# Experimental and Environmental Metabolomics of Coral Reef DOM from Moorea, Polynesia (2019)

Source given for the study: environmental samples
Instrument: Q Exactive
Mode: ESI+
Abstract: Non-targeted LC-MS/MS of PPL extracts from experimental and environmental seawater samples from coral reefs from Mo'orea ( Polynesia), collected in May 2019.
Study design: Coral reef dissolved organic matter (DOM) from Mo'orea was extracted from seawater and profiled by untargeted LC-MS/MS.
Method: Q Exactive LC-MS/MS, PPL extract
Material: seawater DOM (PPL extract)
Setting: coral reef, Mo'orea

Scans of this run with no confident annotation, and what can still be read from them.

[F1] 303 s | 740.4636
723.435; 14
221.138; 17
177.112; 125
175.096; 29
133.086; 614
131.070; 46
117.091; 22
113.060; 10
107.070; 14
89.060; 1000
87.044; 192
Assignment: [M+NH4]+ of C32H66O17, probably HO-PEG16-OH, OCCOCCOCCOCCOCCOCCOCCOCCOCCOCCOCCOCCOCCOCCOCCOCCO.
Chance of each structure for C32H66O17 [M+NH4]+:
  HO-PEG16-OH, OCCOCCOCCOCCOCCOCCOCCOCCOCCOCCOCCOCCOCCOCCOCCOCCO: 84%
  not listed: 16%
Assigned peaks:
  177.112 C8H17O4+ (piece *CCOCCOCCOCCO)
  133.086 C6H13O3+ (piece *CCOCCOCCO)
  131.070 C6H11O3+
  89.060 C4H9O2+ (piece *CCOCCO)
  87.044 C4H7O2+

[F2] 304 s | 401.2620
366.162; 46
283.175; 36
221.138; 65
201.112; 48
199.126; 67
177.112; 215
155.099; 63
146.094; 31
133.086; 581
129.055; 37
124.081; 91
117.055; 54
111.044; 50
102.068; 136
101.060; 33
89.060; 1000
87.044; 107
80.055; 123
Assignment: Low-mass fragments fit 133.086 C6H13O3+, 117.055 C5H9O3+, 89.060 C4H9O2+, 87.044 C4H7O2+. Possible markers: 133.086 (polyethylene glycol unit), 89.060 (polyethylene glycol unit).

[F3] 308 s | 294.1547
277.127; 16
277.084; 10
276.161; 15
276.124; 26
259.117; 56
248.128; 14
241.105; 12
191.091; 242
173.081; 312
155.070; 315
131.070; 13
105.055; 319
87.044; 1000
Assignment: [M+NH4]+ of C12H20O7; best candidate, uncertain: 3R-[3R-(3R-Hydroxybutyryloxy)-butyryloxy)buteric acid, CC(O)CC(=O)OC(C)CC(=O)OC(C)CC(=O)O. Likely class: Carboxylic acids and derivatives.
Chance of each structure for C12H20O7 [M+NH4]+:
  3R-[3R-(3R-Hydroxybutyryloxy)-butyryloxy)buteric acid, CC(O)CC(=O)OC(C)CC(=O)OC(C)CC(=O)O: 70%
  not listed: 30%
Assigned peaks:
  259.117 C12H19O6+ (H2O + NH3 lost)
  191.091 C8H15O5+
  173.081 C8H13O4+
  155.070 C8H11O3+
  105.055 C4H9O3+
  87.044 C4H7O2+

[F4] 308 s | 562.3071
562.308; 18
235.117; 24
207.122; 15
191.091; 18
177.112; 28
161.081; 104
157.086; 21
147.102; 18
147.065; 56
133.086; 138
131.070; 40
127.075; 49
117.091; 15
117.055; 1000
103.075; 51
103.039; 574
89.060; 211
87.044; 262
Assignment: [M+NH4]+ of C23H44O14; best candidate, uncertain: COC(=O)COCCOCCOCCOCCOCCOCCOCCOCCOCCOCC(=O)O. Likely class: Carboxylic acids and derivatives.
Chance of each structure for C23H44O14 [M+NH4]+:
  COC(=O)COCCOCCOCCOCCOCCOCCOCCOCCOCCOCC(=O)O: 63%
  not listed: 37%
Assigned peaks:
  562.308 C23H48NO14+ precursor
  161.081 C7H13O4+
  147.065 C6H11O4+
  133.086 C6H13O3+
  127.075 C7H11O2+
  117.055 C5H9O3+
  103.075 C5H11O2+
  103.039 C4H7O3+
  89.060 C4H9O2+
  87.044 C4H7O2+

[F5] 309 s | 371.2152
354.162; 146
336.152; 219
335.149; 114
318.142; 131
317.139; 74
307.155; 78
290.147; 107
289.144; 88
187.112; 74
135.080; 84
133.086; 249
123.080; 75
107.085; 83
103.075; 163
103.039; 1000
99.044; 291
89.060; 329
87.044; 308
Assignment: Low-mass fragments fit 135.080 C9H11O+, 133.086 C6H13O3+, 123.080 C8H11O+, 107.085 C8H11+, 103.075 C5H11O2+, 103.039 C4H7O3+, 99.044 C5H7O2+, 89.060 C4H9O2+, 87.044 C4H7O2+. Possible markers: 133.086 (polyethylene glycol unit), 89.060 (polyethylene glycol unit).

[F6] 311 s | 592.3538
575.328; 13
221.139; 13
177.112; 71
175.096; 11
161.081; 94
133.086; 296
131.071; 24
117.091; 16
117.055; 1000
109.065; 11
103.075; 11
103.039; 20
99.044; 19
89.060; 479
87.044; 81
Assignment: [M+NH4]+ of C25H50O14, probably COC(=O)COCCOCCOCCOCCOCCOCCOCCOCCOCCOCCOCCO. Likely class: Carboxylic acids and derivatives.
Chance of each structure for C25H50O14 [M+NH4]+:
  COC(=O)COCCOCCOCCOCCOCCOCCOCCOCCOCCOCCOCCO: 74%
  not listed: 26%
Assigned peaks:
  177.112 C8H17O4+ (piece *CCOCCOCCOCCO)
  161.081 C7H13O4+
  133.086 C6H13O3+ (piece *CCOCCOCCO)
  117.055 C5H9O3+
  89.060 C4H9O2+ (piece *CCOCCO)
  87.044 C4H7O2+

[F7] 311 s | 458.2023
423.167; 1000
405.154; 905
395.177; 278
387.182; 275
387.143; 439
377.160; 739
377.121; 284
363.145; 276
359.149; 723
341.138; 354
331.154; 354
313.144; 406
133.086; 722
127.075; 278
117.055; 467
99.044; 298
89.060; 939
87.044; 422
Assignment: Likely formula C21H28O10 ([M+NH4]+, ion C21H32NO10+).
Assigned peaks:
  405.154 C21H25O8+ (2 H2O + NH3 lost)
  387.143 C21H23O7+ (H9NO3 lost)
  377.160 C20H25O7+ (CH7NO3 lost)
  363.145 C19H23O7+ (C2H9NO3 lost)
  359.149 C20H23O6+ (CH9NO4 lost)
  341.138 C20H21O5+
  331.154 C19H23O5+
  313.144 C19H21O4+
  133.086 C6H13O3+
  127.075 C7H11O2+
  117.055 C5H9O3+
  99.044 C5H7O2+
  89.060 C4H9O2+
  87.044 C4H7O2+

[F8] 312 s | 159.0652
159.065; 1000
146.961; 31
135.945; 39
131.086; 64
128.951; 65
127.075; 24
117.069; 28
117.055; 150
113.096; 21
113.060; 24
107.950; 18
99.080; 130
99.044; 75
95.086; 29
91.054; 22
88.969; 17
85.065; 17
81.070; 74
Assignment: Likely formula C7H10O4 ([M+H]+, ion C7H11O4+).
Assigned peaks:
  159.065 C7H11O4+ precursor
  117.055 C5H9O3+ (C2H2O lost)
  113.060 C6H9O2+ (CH2O2 lost)
  99.044 C5H7O2+ (C2H4O2 lost)
  85.065 C5H9O+ (C2H2O3 lost)
  81.070 C6H9+ (CH2O4 lost)
